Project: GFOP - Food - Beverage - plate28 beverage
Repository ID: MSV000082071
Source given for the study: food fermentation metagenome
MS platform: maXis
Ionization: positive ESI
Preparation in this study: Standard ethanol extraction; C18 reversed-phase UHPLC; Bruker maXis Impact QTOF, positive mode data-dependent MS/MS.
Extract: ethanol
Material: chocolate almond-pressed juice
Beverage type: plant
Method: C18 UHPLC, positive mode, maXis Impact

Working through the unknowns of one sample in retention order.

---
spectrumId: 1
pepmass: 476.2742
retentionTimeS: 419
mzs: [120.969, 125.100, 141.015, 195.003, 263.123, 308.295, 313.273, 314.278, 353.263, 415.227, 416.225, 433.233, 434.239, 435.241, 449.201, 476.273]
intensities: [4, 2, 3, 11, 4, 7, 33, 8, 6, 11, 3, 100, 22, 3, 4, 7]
assignment: [null, null, null, "C3H9NaO6P+", null, "C20H38NO+ loss of CH6NaO6P", null, null, null, null, null, "C19H39NaO7P+ loss of C2H5N", null, null, null, "precursor"]
Annotation: Tentatively the lipid LPE 16:0 (C21H44NO7P, [M+Na]+). This ion alone may not settle the call. Estimated probability 0.56.

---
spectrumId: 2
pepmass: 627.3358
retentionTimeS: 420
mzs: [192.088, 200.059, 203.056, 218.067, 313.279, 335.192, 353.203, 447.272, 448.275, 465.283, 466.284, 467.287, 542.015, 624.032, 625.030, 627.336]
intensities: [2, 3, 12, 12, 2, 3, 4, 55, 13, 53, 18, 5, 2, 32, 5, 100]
assignment: [null, null, "C8H11O6+", null, null, null, null, "C24H40NaO6+ loss of C6H12O6", null, "C24H42NaO7+ loss of C6H10O5", null, null, null, null, null, "precursor"]
Annotation: Likely formula C30H52O12 ([M+Na]+, ion C30H52NaO12+). Estimated probability 0.83.
Structure candidates for C30H52O12 [M+Na]+, most likely first: CCCCCC=CCC=CCCCCCCCC(=O)OCC1(OC2OC(CO)C(O)C(O)C2O)OC(CO)C(O)C1O: 0.18; CCCCCC=CCC=CCCCCCCCC(=O)OC1C(O)C(CO)OC1(CO)OC1OC(CO)C(O)C(O)C1O: 0.09; CCCCCC=CCC=CCCCCCCCC(=O)OCC1OC(OC2(CO)OC(CO)C(O)C2O)C(O)C(O)C1O: 0.09; CCCCCC=CCC=CCCCCCCCC(=O)C1(O)C(O)C(CO)OC(OC2(CO)OC(CO)C(O)C2O)C1O: 0.04; other: 0.60

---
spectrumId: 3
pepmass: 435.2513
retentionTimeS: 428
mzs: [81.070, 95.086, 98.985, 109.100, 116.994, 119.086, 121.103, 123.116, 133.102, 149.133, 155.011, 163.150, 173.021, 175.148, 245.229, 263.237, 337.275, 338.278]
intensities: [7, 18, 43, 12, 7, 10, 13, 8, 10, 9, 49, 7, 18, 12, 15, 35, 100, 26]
assignment: ["C6H9+", "C7H11+", "H4O4P+", null, null, "C9H11+", null, "C9H15+", "C10H13+", "C11H17+", "C3H8O5P+", "C12H19+", "C3H10O6P+", "C13H19+", null, "C18H31O+ loss of C3H9O6P", "C21H37O3+ loss of H3PO4", null]
Annotation: Tentatively the lipid LPA 18:2 (C21H39O7P, [M+H]+). Estimated probability 0.58.

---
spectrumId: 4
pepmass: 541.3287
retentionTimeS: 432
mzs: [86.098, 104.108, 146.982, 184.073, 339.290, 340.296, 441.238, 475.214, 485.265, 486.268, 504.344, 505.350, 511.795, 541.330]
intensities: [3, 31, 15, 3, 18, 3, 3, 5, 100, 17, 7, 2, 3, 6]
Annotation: Mass differences fit C4H8 to 485.265. Low-mass fragments fit 104.108 C5H14NO+. Often a marker: 104.108 (choline); isomers are possible.

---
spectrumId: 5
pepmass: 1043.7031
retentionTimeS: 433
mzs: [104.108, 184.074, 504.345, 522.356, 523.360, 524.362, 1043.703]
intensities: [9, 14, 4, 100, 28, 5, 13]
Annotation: The ion is C52H105N2O14P2+. Some main peaks are unassigned, so the spectrum may be mixed.

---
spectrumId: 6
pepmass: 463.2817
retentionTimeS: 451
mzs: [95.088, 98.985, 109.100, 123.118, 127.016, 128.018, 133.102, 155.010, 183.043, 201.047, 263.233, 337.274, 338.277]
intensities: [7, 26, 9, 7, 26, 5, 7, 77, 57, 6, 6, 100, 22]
assignment: [null, "H4O4P+", null, "C9H15+", "C2H8O4P+", null, "C10H13+", "C3H8O5P+", "C5H12O5P+", null, null, "C21H37O3+ loss of C2H7O4P", null]
Annotation: [M+H]+ of C23H43O7P; a weak lead is CCCCCC=CCC=CCCCCCCCC(=O)OCC(O)COP(=O)(O)OCC or something close to it. Likely class: Glycerophospholipids. Estimated probability 0.52.
Structure candidates for C23H43O7P [M+H]+, most likely first: CCCCCC=CCC=CCCCCCCCC(=O)OCC(O)COP(=O)(O)OCC: 0.41; CCCCCC=CCC=CCCCCCCCC(=O)OC(CO)COP(=O)(O)OCC (in silico): 0.05; other: 0.54

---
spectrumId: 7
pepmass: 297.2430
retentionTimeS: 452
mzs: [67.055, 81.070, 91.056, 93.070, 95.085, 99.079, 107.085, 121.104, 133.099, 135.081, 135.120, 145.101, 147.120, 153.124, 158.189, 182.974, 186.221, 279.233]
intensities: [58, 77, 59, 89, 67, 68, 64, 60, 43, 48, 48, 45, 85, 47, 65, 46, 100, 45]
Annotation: The ion is C18H33O3+.

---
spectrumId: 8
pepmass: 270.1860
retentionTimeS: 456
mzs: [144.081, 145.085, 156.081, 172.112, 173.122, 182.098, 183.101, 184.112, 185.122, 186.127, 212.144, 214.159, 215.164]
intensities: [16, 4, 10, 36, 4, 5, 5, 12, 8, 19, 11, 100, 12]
assignment: ["C10H10N+ loss of C8H14O", null, "C11H10N+ loss of C7H14O", "C12H14N+ loss of C6H10O", null, null, null, "C13H14N+ loss of C5H10O", null, null, "C15H18N+ loss of C3H6O", "C15H20N+ loss of C3H4O", null]
Annotation: Likely formula C18H23NO ([M+H]+, ion C18H24NO+). Estimated probability 0.90.

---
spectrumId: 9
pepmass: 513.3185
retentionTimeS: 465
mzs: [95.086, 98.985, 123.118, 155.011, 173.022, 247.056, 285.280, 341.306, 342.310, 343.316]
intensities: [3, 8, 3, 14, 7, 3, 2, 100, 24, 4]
assignment: [null, "H4O4P+", null, "C3H8O5P+", "C3H10O6P+", null, null, "C21H41O3+ loss of C3H9O6P", null, null]
Annotation: Likely the lipid LPG 18:0 (C24H49O9P, [M+H]+). Estimated probability 0.74.

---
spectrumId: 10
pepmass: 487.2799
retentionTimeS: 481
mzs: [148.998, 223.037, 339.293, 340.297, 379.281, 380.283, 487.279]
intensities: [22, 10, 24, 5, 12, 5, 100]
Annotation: Likely formula C23H45O7P ([M+Na]+, ion C23H45NaO7P+).

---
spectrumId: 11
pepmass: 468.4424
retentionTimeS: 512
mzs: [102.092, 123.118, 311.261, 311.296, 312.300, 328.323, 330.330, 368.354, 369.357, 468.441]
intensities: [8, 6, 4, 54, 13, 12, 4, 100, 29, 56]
assignment: ["C5H12NO+", null, null, "C20H39O2+ loss of C9H19NO", null, "C20H42NO2+ loss of C9H16O", null, "C23H46NO2+ loss of C6H12O", null, "precursor"]
Annotation: [M+H]+ of C29H57NO3; a weak lead is CCCCCCCCCCCCCCCCCC(=O)OCCN1C(C)(C)CC(O)CC1(C)C or something close to it. Likely class: Fatty Acyls. Estimated probability 0.63.
Structure candidates for C29H57NO3 [M+H]+, most likely first: CCCCCCCCCCCCCCCCCC(=O)OCCN1C(C)(C)CC(O)CC1(C)C: 0.63; other: 0.37

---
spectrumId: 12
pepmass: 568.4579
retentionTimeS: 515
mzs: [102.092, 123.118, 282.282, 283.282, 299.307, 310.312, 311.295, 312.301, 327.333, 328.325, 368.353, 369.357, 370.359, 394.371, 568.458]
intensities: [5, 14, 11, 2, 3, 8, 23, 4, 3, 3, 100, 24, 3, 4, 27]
assignment: ["C5H12NO+", "C9H15+", null, null, null, "C20H40NO+", "C20H39O2+", null, null, null, "C23H46NO2+", null, null, null, "precursor"]
Annotation: Likely formula C33H61NO6 ([M+H]+, ion C33H62NO6+). Estimated probability 0.83.
Structure candidates for C33H61NO6 [M+H]+, most likely first: CCCCCCCCCCCCCCCCCC(=O)OCCN1C(C)(C)CC(OC(=O)CCC(=O)O)CC1(C)C (in silico): 0.21; other: 0.79

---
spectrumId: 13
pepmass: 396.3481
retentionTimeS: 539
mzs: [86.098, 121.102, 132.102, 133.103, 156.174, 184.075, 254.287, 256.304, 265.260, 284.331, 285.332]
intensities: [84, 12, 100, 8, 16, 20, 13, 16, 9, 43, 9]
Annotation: Low-mass fragments fit 132.102 C6H14NO2+, 121.102 C9H13+.

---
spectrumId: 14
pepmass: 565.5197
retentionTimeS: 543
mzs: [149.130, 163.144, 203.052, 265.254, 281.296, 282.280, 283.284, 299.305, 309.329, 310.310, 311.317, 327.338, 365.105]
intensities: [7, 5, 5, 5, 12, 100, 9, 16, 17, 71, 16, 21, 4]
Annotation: Ion formula probably C36H69O4+. This spectrum alone may not be enough to confirm it. Some main peaks are unassigned, so the spectrum may be mixed.

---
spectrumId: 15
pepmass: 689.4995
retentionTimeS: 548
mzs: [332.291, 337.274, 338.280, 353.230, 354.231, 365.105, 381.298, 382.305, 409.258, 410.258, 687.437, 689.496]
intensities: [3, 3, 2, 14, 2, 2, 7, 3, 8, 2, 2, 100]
assignment: [null, "C21H37O3+", null, "C18H34NaO5+", null, null, "C21H42NaO4+", null, "C21H38NaO6+", null, null, "precursor"]
Annotation: Ion formula probably C39H70NaO8+.
